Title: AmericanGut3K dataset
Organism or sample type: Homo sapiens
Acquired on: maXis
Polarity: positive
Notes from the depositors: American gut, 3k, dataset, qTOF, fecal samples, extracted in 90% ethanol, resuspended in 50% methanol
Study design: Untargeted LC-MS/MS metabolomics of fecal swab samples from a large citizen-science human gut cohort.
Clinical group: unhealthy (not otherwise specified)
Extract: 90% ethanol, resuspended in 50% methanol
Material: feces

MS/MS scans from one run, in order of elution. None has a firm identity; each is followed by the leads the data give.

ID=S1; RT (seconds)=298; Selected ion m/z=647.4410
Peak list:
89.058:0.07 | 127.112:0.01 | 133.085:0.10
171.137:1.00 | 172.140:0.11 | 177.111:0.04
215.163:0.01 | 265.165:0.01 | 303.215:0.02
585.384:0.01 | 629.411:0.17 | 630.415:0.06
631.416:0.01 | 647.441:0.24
Low-mass fragments fit 171.137 C10H19O2+, 89.058 C4H9O2+. No confident formula. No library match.

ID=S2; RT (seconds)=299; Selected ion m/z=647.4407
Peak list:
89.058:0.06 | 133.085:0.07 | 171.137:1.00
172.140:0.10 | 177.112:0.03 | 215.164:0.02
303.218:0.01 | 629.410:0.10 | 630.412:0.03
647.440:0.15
Low-mass fragments fit 171.137 C10H19O2+, 89.058 C4H9O2+. Ranked ion formulas (unconfirmed): C40H59N2O5+, score 0.44. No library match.

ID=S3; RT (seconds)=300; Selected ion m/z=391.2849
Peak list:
121.097:0.08 | 135.114:0.17 | 143.088:0.09
145.101:0.20 C11H13+ | 147.090:0.07 | 157.099:0.07
159.115:0.13 C12H15+ | 161.132:0.11 C12H17+ | 173.135:0.18
175.112:0.06 C12H15O+ | 177.130:0.07 | 196.141:0.08
203.143:0.08 | 213.167:0.09 | 229.156:0.11
241.158:0.13 | 309.262:0.07 | 319.220:0.09
319.240:0.08 C24H31+ (loss of H8O4) | 337.251:0.47 C24H33O+ (loss of 3 H2O) | 338.256:0.13
355.261:1.00 C24H35O2+ (loss of 2 H2O) | 356.265:0.19 | 373.229:0.10
373.275:0.59 | 374.277:0.21 | 389.272:0.12
391.282:0.07 C24H39O4+ precursor
Composition C24H39O4+; not identified further. Likely class: Steroids and steroid derivatives. This scan alone may not settle the call.
Possible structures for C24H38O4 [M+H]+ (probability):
  3beta,6beta-Dihydroxychol-4-en-24-oic Acid, CC(CCC(=O)O)C1CCC2C3CC(O)C4=CC(O)CCC4(C)C3CCC12C, p=0.05
  3alpha,12beta-Dihydroxy-5beta-chol-9(11)-en-24-oic Acid, CC(CCC(=O)O)C1CCC2C3CCC4CC(O)CCC4(C)C3=CC(O)C12C, p=0.05
  7alpha-hydroxy-3-oxo-5beta-cholan-24-oate, CC(CCC(=O)O)C1CCC2C3C(O)CC4CC(=O)CCC4(C)C3CCC12C, p=0.04
  something else, p=0.86

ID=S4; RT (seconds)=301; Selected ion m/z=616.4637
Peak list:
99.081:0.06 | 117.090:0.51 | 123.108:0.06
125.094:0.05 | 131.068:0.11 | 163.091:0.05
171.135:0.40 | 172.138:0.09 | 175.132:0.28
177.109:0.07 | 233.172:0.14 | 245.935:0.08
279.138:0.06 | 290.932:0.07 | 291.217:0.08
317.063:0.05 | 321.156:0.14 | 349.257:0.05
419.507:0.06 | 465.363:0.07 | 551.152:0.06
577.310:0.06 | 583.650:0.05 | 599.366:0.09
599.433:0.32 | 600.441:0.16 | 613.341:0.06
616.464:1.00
Precursor loses NH3 to 599.433. Low-mass fragments fit 117.090 C6H13O2+, 99.081 C6H11O+. No confident formula. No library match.

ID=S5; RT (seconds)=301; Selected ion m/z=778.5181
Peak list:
89.059:0.06 C4H9O2+ (piece *CCOCCO) | 133.085:0.07 C6H13O3+ (piece *CCOCCOCCO) | 171.138:1.00 C10H19O2+ (piece *CCOC(=O)CCCCCCC)
172.141:0.09 | 177.112:0.04 | 215.161:0.03
279.173:0.01 | 303.217:0.02 | 761.494:0.03
762.490:0.03 | 778.516:0.47 C36H76NO16+ precursor
Likely CCCCCCCC(=O)OCCOCCOCCOCCOCCOCCOCCOCCOCCOCCOCCOCCOCCOCCO (C36H72O16, [M+NH4]+). Likely class: Fatty Acyls.
Possible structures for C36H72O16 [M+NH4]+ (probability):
  CCCCCCCC(=O)OCCOCCOCCOCCOCCOCCOCCOCCOCCOCCOCCOCCOCCOCCO, p=0.72
  CCCCC(CC)C(=O)OCCOCCOCCOCCOCCOCCOCCOCCOCCOCCOCCOCCOCCOCCO, p=0.04
  something else, p=0.24

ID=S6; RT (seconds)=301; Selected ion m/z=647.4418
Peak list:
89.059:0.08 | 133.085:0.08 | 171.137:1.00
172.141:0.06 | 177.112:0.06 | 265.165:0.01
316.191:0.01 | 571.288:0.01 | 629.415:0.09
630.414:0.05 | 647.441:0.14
Low-mass fragments fit 171.137 C10H19O2+, 133.085 C6H13O3+, 89.059 C4H9O2+. No confident formula. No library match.

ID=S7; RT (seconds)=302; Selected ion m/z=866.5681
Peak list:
87.044:0.03 | 89.058:0.05 | 127.115:0.03
133.087:0.15 | 171.138:1.00 C10H19O2+ | 172.145:0.10
173.019:0.03 | 177.108:0.05 | 178.115:0.03
213.163:0.03 | 215.166:0.06 | 234.975:0.03
265.205:0.04 | 327.196:0.04 | 378.910:0.03
393.206:0.03 | 487.553:0.04 | 536.601:0.04
585.026:0.03 | 587.218:0.03 | 614.838:0.05
657.340:0.04 | 806.974:0.03 | 849.531:0.05
863.382:0.04 | 864.523:0.05 | 865.035:0.03
866.566:0.44 C40H84NO18+ precursor
Tentatively CCCCCCCC(=O)OCCOCCOCCOCCOCCOCCOCCOCCOCCOCCOCCOCCOCCOCCOCCOCCO (C40H80O18, [M+NH4]+). Likely class: Fatty Acyls. This scan alone may not settle the call.
Possible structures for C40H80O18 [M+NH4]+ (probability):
  CCCCCCCC(=O)OCCOCCOCCOCCOCCOCCOCCOCCOCCOCCOCCOCCOCCOCCOCCOCCO, p=0.68
  something else, p=0.32

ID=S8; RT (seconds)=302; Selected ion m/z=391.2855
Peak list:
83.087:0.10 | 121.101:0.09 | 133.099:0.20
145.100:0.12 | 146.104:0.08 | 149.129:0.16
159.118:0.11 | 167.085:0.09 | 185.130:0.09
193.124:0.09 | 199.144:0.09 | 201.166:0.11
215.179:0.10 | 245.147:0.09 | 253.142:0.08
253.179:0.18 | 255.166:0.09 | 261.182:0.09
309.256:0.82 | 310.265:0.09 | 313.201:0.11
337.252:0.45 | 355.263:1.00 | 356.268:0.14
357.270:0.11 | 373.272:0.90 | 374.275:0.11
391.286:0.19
Composition C24H39O4+; not identified further. This scan alone may not settle the call.

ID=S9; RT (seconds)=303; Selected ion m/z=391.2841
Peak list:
119.085:0.10 C9H11+ | 121.100:0.10 C9H13+ | 131.085:0.11 C10H11+
133.085:0.11 | 145.100:0.35 C11H13+ | 146.102:0.07
147.116:0.09 C11H15+ | 149.127:0.16 | 159.113:0.13
175.153:0.07 | 185.132:0.07 | 189.160:0.08
199.147:0.08 C15H19+ | 211.146:0.10 C16H19+ | 215.178:0.24 C16H23+
227.138:0.08 | 233.150:0.08 | 261.180:0.12
309.256:0.71 C23H33+ (loss of CH6O4) | 310.264:0.14 C23H34+• | 319.243:0.16
327.266:0.07 C23H35O+ (loss of CH2O2 + H2O) | 337.255:0.26 | 355.262:0.90 C24H35O2+ (loss of 2 H2O)
356.267:0.25 | 373.274:1.00 | 374.278:0.17
391.282:0.34 C24H39O4+ precursor
Tentatively 12-Ketolithocholic acid, CC(CCC(=O)O)C1CCC2C3CCC4CC(O)CCC4(C)C3CC(=O)C12C (C24H38O4, [M+H]+). Likely class: Steroids and steroid derivatives.
Possible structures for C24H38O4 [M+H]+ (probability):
  12-Ketolithocholic acid, CC(CCC(=O)O)C1CCC2C3CCC4CC(O)CCC4(C)C3CC(=O)C12C, p=0.58
  CC(CCC(=O)O)C1CCC2C3CCC4CCCCC4(C)C3C(=O)C(O)C12C, p=0.07
  3beta-Hydroxy-11-oxo-5beta-cholan-24-oic Acid, CC(CCC(=O)O)C1CCC2C3CCC4CC(O)CCC4(C)C3C(=O)CC12C, p=0.04
  3a,7k-chenodeoxy-cholic-acid, CC(CCC(=O)O)C1CCC2C3C(=O)CC4CC(O)CCC4(C)C3CCC12C, p=0.04
  7beta-Hydroxy-12-oxo-5beta-cholan-24-oic Acid, CC(CCC(=O)O)C1CCC2C3C(O)CC4CCCCC4(C)C3CC(=O)C12C, p=0.04
  something else, p=0.23

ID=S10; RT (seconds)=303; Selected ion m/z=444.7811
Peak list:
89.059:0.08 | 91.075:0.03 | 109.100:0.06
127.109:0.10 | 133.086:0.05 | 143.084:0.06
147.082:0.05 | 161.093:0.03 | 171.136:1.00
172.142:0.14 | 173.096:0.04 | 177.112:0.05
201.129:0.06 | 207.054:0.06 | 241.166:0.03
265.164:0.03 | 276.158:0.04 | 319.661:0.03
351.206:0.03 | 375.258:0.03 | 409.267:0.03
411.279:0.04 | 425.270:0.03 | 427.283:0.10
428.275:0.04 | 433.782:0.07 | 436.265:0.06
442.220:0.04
Low-mass fragments fit 143.084 C11H11+, 109.100 C8H13+, 89.059 C4H9O2+. No confident formula. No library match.

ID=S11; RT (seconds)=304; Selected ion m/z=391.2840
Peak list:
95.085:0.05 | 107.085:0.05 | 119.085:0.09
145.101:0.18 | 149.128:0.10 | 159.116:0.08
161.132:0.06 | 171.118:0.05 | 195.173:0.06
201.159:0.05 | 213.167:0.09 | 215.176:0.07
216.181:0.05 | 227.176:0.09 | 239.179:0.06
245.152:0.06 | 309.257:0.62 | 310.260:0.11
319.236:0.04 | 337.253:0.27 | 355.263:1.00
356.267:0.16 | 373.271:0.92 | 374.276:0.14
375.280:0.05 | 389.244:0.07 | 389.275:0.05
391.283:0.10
Tentatively 12-Ketolithocholic acid, CC(CCC(=O)O)C1CCC2C3CCC4CC(O)CCC4(C)C3CC(=O)C12C (C24H38O4, [M+H]+).

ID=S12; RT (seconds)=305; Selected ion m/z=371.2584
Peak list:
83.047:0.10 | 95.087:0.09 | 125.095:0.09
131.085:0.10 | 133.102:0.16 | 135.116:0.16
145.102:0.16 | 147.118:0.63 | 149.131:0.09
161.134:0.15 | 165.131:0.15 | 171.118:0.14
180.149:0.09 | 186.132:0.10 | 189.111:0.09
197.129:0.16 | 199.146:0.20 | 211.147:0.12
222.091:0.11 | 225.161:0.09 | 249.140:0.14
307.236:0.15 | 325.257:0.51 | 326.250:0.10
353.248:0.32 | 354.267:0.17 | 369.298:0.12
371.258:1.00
Composition C24H35O3+; not identified further.

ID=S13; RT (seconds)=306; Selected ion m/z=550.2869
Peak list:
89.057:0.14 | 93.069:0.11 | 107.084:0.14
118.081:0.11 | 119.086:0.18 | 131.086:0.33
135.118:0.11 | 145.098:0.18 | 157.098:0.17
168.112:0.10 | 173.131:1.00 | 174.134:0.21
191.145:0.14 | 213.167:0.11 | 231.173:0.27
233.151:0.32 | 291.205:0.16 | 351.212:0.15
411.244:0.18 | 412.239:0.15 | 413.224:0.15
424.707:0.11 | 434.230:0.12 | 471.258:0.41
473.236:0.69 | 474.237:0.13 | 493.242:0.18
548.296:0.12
Tentative composition C25H44NO12+. This scan alone may not settle the call.

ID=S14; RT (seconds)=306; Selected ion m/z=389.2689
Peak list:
121.098:0.02 | 131.088:0.02 | 133.099:0.03
145.100:0.06 C11H13+ | 147.116:0.17 C11H15+ | 157.100:0.02
159.116:0.03 | 165.125:0.04 | 171.115:0.03
185.130:0.03 | 187.148:0.02 | 197.133:0.03
199.149:0.05 | 211.147:0.05 C16H19+ | 213.161:0.04
225.165:0.03 | 235.148:0.02 | 307.239:0.06 C23H31+ (loss of CH6O4)
325.252:0.44 C23H33O+ (loss of CH2O2 + H2O) | 326.256:0.10 | 335.238:0.07
353.248:0.23 | 354.250:0.04 | 355.257:0.02
371.257:1.00 C24H35O3+ (loss of H2O) | 372.262:0.22 | 373.264:0.06
389.269:0.11 C24H37O4+ precursor
Tentatively 3,12-Diketocholanic acid, CC(CCC(=O)O)C1CCC2C3CCC4CC(=O)CCC4(C)C3CC(=O)C12C or a related isomer (C24H36O4, [M+H]+). Likely class: Steroids and steroid derivatives.
Possible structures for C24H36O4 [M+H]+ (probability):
  3,12-Diketocholanic acid, CC(CCC(=O)O)C1CCC2C3CCC4CC(=O)CCC4(C)C3CC(=O)C12C, p=0.32
  7,12-Dioxo-5beta-cholan-24-oic acid, CC(CCC(=O)O)C1CCC2C3C(=O)CC4CCCCC4(C)C3CC(=O)C12C, p=0.05
  something else, p=0.63

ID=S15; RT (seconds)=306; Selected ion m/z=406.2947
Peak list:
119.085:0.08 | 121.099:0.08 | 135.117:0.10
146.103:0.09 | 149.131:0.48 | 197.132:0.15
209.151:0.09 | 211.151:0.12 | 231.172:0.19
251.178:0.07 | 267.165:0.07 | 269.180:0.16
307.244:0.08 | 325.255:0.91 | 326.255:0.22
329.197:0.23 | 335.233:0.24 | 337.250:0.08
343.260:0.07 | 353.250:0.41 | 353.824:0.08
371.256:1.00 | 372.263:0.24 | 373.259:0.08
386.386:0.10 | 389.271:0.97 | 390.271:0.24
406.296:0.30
Composition C24H40NO4+; not identified further. This scan alone may not settle the call.

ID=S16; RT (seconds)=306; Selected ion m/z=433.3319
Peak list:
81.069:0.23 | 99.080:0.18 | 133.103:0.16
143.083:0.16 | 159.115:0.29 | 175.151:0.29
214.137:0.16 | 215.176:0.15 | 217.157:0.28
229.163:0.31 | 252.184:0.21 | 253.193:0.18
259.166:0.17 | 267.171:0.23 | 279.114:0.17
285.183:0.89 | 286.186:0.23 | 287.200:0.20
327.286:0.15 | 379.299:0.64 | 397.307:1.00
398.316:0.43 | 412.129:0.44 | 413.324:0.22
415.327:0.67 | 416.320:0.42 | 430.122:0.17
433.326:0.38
Tentative composition C27H45O4+. Some main peaks are unassigned, so the spectrum may be mixed.

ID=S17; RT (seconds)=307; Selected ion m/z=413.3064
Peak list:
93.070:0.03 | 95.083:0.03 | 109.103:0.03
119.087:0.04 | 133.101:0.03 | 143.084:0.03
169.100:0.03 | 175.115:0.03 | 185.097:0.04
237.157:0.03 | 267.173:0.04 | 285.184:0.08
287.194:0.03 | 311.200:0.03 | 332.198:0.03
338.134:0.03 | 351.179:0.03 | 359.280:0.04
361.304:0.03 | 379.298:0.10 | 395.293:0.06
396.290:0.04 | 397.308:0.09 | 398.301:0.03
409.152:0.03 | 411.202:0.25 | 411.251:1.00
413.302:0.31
Tentative composition C27H41O3+. This scan alone may not settle the call. Some main peaks are unassigned, so the spectrum may be mixed.

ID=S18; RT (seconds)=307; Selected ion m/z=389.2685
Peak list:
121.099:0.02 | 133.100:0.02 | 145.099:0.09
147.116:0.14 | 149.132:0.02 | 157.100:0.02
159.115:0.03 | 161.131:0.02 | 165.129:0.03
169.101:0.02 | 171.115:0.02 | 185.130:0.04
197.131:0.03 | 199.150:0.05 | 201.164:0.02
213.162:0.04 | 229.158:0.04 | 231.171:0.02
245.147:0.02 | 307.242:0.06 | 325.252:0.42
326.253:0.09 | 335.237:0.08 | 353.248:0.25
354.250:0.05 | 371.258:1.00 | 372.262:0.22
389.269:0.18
Composition C24H37O4+; not identified further. This scan alone may not settle the call.

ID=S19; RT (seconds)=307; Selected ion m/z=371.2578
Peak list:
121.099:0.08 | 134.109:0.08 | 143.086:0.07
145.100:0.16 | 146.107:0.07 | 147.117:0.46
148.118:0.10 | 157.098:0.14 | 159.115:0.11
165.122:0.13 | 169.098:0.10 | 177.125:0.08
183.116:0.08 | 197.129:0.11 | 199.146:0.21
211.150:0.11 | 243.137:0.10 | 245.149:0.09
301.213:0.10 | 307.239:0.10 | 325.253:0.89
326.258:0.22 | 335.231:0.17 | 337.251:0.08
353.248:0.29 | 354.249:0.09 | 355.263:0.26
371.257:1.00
Composition C24H35O3+; not identified further.
